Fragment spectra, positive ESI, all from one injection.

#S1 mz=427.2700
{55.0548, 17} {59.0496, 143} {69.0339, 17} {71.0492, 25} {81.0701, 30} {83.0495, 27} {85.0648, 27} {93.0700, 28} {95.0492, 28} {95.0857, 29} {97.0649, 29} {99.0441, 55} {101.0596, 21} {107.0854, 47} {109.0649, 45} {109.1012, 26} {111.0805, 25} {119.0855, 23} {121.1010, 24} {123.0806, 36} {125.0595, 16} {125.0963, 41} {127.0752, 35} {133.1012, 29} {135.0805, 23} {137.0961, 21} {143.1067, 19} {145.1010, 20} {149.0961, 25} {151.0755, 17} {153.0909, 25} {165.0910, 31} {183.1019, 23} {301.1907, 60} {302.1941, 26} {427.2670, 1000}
Fragments with one fitting formula: 145.1010 C11H13+, 119.0855 C9H11+, 109.1012 C8H13+, 107.0854 C8H11+, 95.0857 C7H11+, 93.0700 C7H9+, 83.0495 C5H7O+, 81.0701 C6H9+, 69.0339 C4H5O+, 59.0496 C3H7O+, 55.0548 C4H7+. Ranked ion formulas (unconfirmed): C24H35N4O3+, score 0.14. tR 213 s.

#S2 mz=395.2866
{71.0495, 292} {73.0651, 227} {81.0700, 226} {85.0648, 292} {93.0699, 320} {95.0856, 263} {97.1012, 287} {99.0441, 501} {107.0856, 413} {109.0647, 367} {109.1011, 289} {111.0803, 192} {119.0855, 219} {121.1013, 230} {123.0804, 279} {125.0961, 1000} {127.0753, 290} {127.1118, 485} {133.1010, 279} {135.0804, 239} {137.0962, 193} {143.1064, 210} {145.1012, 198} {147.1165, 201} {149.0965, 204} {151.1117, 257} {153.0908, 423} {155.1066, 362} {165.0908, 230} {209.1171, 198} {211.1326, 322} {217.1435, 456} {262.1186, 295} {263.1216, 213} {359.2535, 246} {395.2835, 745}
Fragments with one fitting formula: 149.0965 C10H13O+, 147.1165 C11H15+, 145.1012 C11H13+, 119.0855 C9H11+, 109.1011 C8H13+, 107.0856 C8H11+, 97.1012 C7H13+, 95.0856 C7H11+, 93.0699 C7H9+, 81.0700 C6H9+, 73.0651 C4H9O+, 71.0495 C4H7O+. tR 214 s.

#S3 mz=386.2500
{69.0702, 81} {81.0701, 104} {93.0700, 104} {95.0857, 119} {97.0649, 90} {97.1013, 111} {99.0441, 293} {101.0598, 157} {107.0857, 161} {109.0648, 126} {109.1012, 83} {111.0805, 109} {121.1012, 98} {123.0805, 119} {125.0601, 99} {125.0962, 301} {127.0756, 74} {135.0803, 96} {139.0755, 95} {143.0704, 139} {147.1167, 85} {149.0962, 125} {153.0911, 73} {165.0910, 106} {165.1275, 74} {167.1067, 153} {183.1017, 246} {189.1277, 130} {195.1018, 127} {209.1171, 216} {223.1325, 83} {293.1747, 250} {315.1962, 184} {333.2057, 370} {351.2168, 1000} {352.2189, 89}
Fragments with one fitting formula: 147.1167 C11H15+, 127.0756 C7H11O2+, 125.0601 C7H9O2+, 109.1012 C8H13+, 107.0857 C8H11+, 97.1013 C7H13+, 95.0857 C7H11+, 93.0700 C7H9+, 81.0701 C6H9+, 69.0702 C5H9+. tR 215 s.

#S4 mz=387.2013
{55.0548, 207} [C4H7+] {67.0547, 99} [C5H7+] {69.0703, 397} [C5H9+] {79.0545, 132} [C6H7+] {81.0700, 100} [C6H9+] {83.0857, 1000} [C6H11+] {93.0700, 109} [C7H9+] {95.0857, 107} [C7H11+] {97.0649, 205} [C6H9O+] {97.1013, 322} [C7H13+] {99.0441, 124} [C5H7O2+] {107.0856, 186} [C8H11+] {109.1013, 76} [C8H13+] {111.0805, 519} [C7H11O+] {123.0806, 89} {125.0600, 112} [C7H9O2+] {125.0962, 474} {129.0910, 93} [C7H13O2+] {135.0805, 96} [C9H11O+] {139.0755, 113} [C8H11O2+] {143.0704, 602} [C7H11O3+] {153.0910, 75} [C9H13O2+] {157.0863, 215} [C8H13O3+] {161.0817, 114} [C7H13O4+] {163.1121, 99} [C11H15O+] {175.0967, 546} [C8H15O4+] {181.1225, 118} [C11H17O2+] {183.1017, 110} [C10H15O3+] {189.1123, 285} [C9H17O4+] {213.1122, 400} [C11H17O4+] {227.1279, 207} [C12H19O4+] {293.1742, 99} [C17H25O4+ loss of C2H6O4] {333.2443, 89} {351.2197, 191} {352.2205, 104} {387.2041, 420} [C19H31O8+ (precursor)]
C19H31O8+; most likely C19H30O8 as [M+H]+. No structure assigned. Estimated probability 0.78. tR 211 s.

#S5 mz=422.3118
{67.0546, 166} [C5H7+] {69.0703, 111} [C5H9+] {79.0544, 73} [C6H7+] {81.0700, 145} [C6H9+] {83.0858, 119} [C6H11+] {93.0700, 151} [C7H9+] {95.0857, 141} [C7H11+] {97.0649, 90} [C6H9O+] {97.1013, 149} [C7H13+] {107.0856, 139} [C8H11+] {109.1013, 344} [C8H13+] {111.0805, 89} [C7H11O+] {119.0856, 89} [C9H11+] {121.1012, 115} {123.0420, 87} {125.0963, 311} {133.1012, 85} {143.0703, 205} [C7H11O3+] {147.1172, 65} [C11H15+] {149.1326, 76} [C11H17+] {151.1118, 61} [C10H15O+] {153.0913, 68} [C9H13O2+] {155.1068, 142} [C9H15O2+] {159.1167, 67} [C12H15+] {173.1176, 340} [C9H17O3+] {177.1276, 93} [C12H17O+] {189.1121, 174} [C9H17O4+] {199.0964, 166} [C10H15O4+] {217.1068, 148} [C10H17O5+] {227.1281, 576} [C12H19O4+] {229.1437, 1000} [C12H21O4+] {245.1384, 188} {269.1743, 250} {277.2164, 103} [C18H29O2+] {351.2538, 110} [C21H35O4+ loss of H9NO3] {387.2017, 323}
Tentatively the lipid MG 18:1;O3 (C21H40O7, [M+NH4]+). Estimated probability 0.52. tR 215 s.

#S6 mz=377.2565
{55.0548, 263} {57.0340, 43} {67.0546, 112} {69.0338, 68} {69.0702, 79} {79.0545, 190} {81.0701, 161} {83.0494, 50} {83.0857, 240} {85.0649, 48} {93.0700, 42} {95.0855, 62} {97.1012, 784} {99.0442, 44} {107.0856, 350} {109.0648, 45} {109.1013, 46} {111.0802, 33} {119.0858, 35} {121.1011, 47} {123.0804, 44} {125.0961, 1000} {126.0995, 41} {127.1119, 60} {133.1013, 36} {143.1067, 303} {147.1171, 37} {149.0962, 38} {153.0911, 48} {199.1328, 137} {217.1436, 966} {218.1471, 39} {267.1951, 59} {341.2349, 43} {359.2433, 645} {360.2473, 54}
Fragments with one fitting formula: 127.1119 C8H15O+, 107.0856 C8H11+, 97.1012 C7H13+, 95.0855 C7H11+, 83.0857 C6H11+, 83.0494 C5H7O+, 81.0701 C6H9+, 79.0545 C6H7+, 69.0702 C5H9+, 69.0338 C4H5O+, 67.0546 C5H7+, 55.0548 C4H7+. Ranked ion formulas (unconfirmed): C20H33N4O3+, score 0.47. tR 214 s.

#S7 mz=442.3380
{57.0340, 72} [C3H5O+] {59.0497, 1000} [C3H7O+] {95.0856, 21} {99.0805, 25} {115.0757, 26} {117.0911, 406} [C6H13O2+] {175.1330, 143} [C9H19O3+] {207.0911, 32} {208.0950, 27} {233.1746, 39} {425.3116, 35}
[M+NH4]+ of C21H44O8, probably PPG (7), CC(O)COC(C)COC(C)COC(C)COC(C)COC(C)COC(C)CO. Likely class: Organooxygen compounds. Estimated probability 0.71. tR 211 s.
Ranked candidates for C21H44O8 [M+NH4]+: 0.71 PPG (7), CC(O)COC(C)COC(C)COC(C)COC(C)COC(C)COC(C)CO; 0.05 CC(O)COCC(C)OCC(C)OCC(C)OCC(C)OCC(C)OCC(C)O; 0.24 not listed

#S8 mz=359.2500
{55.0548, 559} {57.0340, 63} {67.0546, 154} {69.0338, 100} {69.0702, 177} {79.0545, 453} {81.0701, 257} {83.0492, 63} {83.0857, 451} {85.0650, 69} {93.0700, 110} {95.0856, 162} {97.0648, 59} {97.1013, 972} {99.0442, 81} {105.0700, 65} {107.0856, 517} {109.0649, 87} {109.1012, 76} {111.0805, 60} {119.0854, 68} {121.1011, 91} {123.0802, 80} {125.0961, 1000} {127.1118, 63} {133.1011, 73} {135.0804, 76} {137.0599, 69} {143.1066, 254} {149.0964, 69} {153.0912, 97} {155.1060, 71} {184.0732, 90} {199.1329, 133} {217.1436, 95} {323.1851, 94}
Fragments with one fitting formula: 149.0964 C10H13O+, 119.0854 C9H11+, 109.1012 C8H13+, 107.0856 C8H11+, 105.0700 C8H9+, 97.1013 C7H13+, 95.0856 C7H11+, 93.0700 C7H9+, 85.0650 C5H9O+, 83.0857 C6H11+, 81.0701 C6H9+, 79.0545 C6H7+, 69.0702 C5H9+, 69.0338 C4H5O+, 67.0546 C5H7+, 57.0340 C3H5O+, 55.0548 C4H7+. tR 215 s.

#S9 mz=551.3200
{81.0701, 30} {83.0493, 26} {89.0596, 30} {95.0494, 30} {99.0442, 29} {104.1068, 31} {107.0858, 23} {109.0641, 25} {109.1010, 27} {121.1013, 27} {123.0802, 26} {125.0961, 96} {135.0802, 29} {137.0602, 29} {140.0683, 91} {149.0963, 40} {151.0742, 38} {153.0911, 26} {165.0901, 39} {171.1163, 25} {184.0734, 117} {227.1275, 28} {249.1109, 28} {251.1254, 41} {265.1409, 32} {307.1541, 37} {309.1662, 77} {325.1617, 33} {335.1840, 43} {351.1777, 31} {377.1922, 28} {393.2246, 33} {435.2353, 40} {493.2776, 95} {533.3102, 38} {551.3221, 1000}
Precursor loses H2O to 533.3102. Fragments with one fitting formula: 171.1163 C13H15+, 149.0963 C10H13O+, 109.1010 C8H13+, 107.0858 C8H11+, 104.1068 C5H14NO+, 95.0494 C6H7O+, 89.0596 C4H9O2+, 81.0701 C6H9+. tR 213 s.

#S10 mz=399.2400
{55.0548, 35} [C4H7+] {71.0494, 61} [C4H7O+] {81.0700, 71} [C6H9+] {83.0858, 39} [C6H11+] {93.0699, 40} [C7H9+] {95.0856, 54} [C7H11+] {97.1011, 60} [C7H13+] {99.0441, 141} [C5H7O2+] {101.0598, 28} [C5H9O2+] {107.0856, 43} [C8H11+] {109.0649, 55} [C7H9O+] {109.1010, 31} [C8H13+] {111.0804, 44} [C7H11O+] {119.0856, 30} [C9H11+] {121.1012, 36} {123.0804, 67} {125.0597, 38} [C7H9O2+] {125.0962, 110} {127.0756, 41} [C7H11O2+] {133.1012, 36} {137.0595, 50} [C8H9O2+] {137.0963, 32} [C9H13O+] {143.1068, 28} [C8H15O2+] {149.0964, 28} [C10H13O+] {151.0756, 28} [C9H11O2+] {165.0912, 34} [C10H13O2+] {173.0810, 28} [C8H13O4+] {183.0998, 131} {189.1118, 33} [C9H17O4+] {191.1073, 27} [C12H15O2+] {209.1176, 30} [C12H17O3+] {217.1433, 69} [C11H21O4+] {227.1278, 48} [C12H19O4+] {239.1255, 107} {365.1958, 28} [C20H29O6+ loss of CH6O] {399.2363, 1000} [C21H35O7+ (precursor)]
C21H35O7+; most likely C21H34O7 as [M+H]+. No structure assigned. Estimated probability 0.70. tR 213 s.

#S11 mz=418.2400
{55.0548, 101} [C4H7+] {71.0495, 324} [C4H7O+] {81.0700, 228} [C6H9+] {83.0492, 92} [C5H7O+] {83.0856, 109} [C6H11+] {85.0649, 71} [C5H9O+] {93.0700, 90} [C7H9+] {95.0857, 100} [C7H11+] {97.0650, 70} [C6H9O+] {97.1013, 91} [C7H13+] {99.0441, 1000} [C5H7O2+] {101.0599, 116} [C5H9O2+] {107.0855, 109} [C8H11+] {109.0650, 75} [C7H9O+] {109.1013, 115} [C8H13+] {111.0803, 110} [C7H11O+] {119.0854, 78} [C9H11+] {121.1012, 65} {123.0804, 103} {125.0960, 165} {137.0597, 68} [C8H9O2+] {149.0961, 122} [C10H13O+] {163.1118, 67} [C11H15O+] {167.0704, 476} [C9H11O3+] {167.1068, 86} [C10H15O2+] {168.0734, 82} {173.0601, 74} [C11H9O2+] {173.1173, 76} [C9H17O3+] {181.0495, 246} [C9H9O4+] {189.1126, 67} [C9H17O4+] {191.0704, 219} [C11H11O3+] {191.1069, 109} [C12H15O2+] {209.1174, 204} [C12H17O3+] {227.1274, 140} [C12H19O4+] {305.1740, 86} [C18H25O4+] {383.2056, 222} [C20H31O7+ loss of H2O + NH3]
C20H36NO8+; most likely C20H32O8 as [M+NH4]+. No structure assigned. Estimated probability 0.90. tR 214 s.

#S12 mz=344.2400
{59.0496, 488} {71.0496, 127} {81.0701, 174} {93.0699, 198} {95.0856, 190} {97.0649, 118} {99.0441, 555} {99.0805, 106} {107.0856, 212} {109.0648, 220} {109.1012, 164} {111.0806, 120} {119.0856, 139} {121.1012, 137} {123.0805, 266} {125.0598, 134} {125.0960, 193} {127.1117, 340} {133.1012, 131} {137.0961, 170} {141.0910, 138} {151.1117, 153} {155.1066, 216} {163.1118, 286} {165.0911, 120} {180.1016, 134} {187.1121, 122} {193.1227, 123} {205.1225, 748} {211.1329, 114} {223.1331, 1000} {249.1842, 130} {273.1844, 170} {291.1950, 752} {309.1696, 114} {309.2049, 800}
Fragments with one fitting formula: 119.0856 C9H11+, 109.1012 C8H13+, 107.0856 C8H11+, 95.0856 C7H11+, 93.0699 C7H9+, 81.0701 C6H9+, 71.0496 C4H7O+, 59.0496 C3H7O+. tR 216 s.

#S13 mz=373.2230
{55.0184, 43} [C3H3O+] {55.0548, 380} [C4H7+] {67.0546, 109} [C5H7+] {69.0338, 49} [C4H5O+] {69.0702, 179} [C5H9+] {79.0545, 155} [C6H7+] {81.0701, 112} [C6H9+] {83.0494, 47} [C5H7O+] {83.0857, 1000} [C6H11+] {85.0650, 42} [C5H9O+] {93.0700, 143} [C7H9+] {95.0857, 59} [C7H11+] {97.0649, 38} {97.1013, 498} [C7H13+] {99.0441, 60} [C5H7O2+] {107.0856, 222} [C8H11+] {111.0805, 410} [C7H11O+] {125.0961, 545} {129.0910, 159} [C7H13O2+] {135.0802, 49} [C9H11O+] {139.0755, 102} [C8H11O2+] {143.1067, 87} [C8H15O2+] {149.0957, 36} {153.0910, 73} [C9H13O2+] {157.0862, 148} [C8H13O3+] {163.1121, 43} [C11H15O+] {171.1021, 43} [C9H15O3+] {175.0967, 462} [C8H15O4+] {189.1122, 239} [C9H17O4+] {199.1326, 49} [C11H19O3+] {213.1124, 83} [C11H17O4+] {227.1278, 70} [C12H19O4+] {231.1226, 43} [C11H19O5+] {245.1377, 175} [C12H21O5+] {355.2151, 57} {373.2242, 374} [C19H33O7+ (precursor)]
Ion formula probably C19H33O7+. Estimated probability 0.88. tR 212 s.

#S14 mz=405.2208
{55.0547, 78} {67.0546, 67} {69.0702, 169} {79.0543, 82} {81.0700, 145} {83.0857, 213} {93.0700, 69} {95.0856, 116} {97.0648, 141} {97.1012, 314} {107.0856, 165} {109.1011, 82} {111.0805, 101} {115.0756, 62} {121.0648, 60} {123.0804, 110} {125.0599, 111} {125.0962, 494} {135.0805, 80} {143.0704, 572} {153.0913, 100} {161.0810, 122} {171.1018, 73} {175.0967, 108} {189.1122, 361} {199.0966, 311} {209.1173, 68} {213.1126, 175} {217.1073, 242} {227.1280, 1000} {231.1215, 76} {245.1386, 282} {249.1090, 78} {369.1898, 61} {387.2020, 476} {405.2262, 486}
Fragments with one fitting formula: 115.0756 C6H11O2+, 109.1011 C8H13+, 107.0856 C8H11+, 97.1012 C7H13+, 95.0856 C7H11+, 93.0700 C7H9+, 83.0857 C6H11+, 81.0700 C6H9+, 79.0543 C6H7+, 69.0702 C5H9+, 67.0546 C5H7+, 55.0547 C4H7+. tR 213 s.

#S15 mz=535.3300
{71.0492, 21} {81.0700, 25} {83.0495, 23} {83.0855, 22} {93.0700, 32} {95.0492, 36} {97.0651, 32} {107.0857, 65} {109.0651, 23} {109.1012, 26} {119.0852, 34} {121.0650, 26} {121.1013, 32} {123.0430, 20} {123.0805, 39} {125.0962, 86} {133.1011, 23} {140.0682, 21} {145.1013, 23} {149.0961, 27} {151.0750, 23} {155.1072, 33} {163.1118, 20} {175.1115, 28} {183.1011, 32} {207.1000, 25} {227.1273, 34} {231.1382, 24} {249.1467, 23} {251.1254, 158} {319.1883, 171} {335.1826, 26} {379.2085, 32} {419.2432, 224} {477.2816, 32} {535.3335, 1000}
Ion formula probably C26H48NO10+. What was isolated is the M+1 isotope of that ion. Estimated probability 0.69. tR 213 s.

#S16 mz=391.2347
{55.0548, 288} [C4H7+] {57.0704, 61} [C4H9+] {67.0546, 120} [C5H7+] {69.0338, 56} [C4H5O+] {69.0702, 160} [C5H9+] {71.0859, 94} [C5H11+] {79.0545, 115} [C6H7+] {81.0701, 85} [C6H9+] {83.0857, 1000} [C6H11+] {93.0699, 146} [C7H9+] {95.0857, 51} [C7H11+] {97.1012, 595} [C7H13+] {107.0856, 204} [C8H11+] {111.0805, 530} [C7H11O+] {125.0961, 769} {129.0910, 322} [C7H13O2+] {135.0807, 63} [C9H11O+] {139.0754, 109} [C8H11O2+] {143.1066, 113} [C8H15O2+] {149.0234, 632} [C8H5O3+] {153.0912, 89} [C9H13O2+] {157.0860, 204} [C8H13O3+] {167.0343, 68} [C8H7O4+] {171.1018, 102} [C9H15O3+] {175.0966, 543} [C8H15O4+] {189.1122, 501} [C9H17O4+] {199.1328, 58} [C11H19O3+] {203.1277, 245} [C10H19O4+] {213.1122, 264} [C11H17O4+] {217.1437, 262} [C11H21O4+] {227.1279, 326} [C12H19O4+] {231.1226, 272} [C11H19O5+] {245.1382, 669} [C12H21O5+] {355.2119, 314} [C19H31O6+ loss of 2 H2O] {373.2228, 877} [C19H33O7+ loss of H2O] {374.2271, 75}
Ion formula probably C19H35O8+. tR 214 s.

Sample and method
Source: Homo sapiens
Acquired on: Q Exactive
Sample: material: anal region; clinical group: healthy; extract: ethanol-water (9:1); method: C18 positive ESI, Q Exactive
Data set: Amerindians UrbanizationGradient
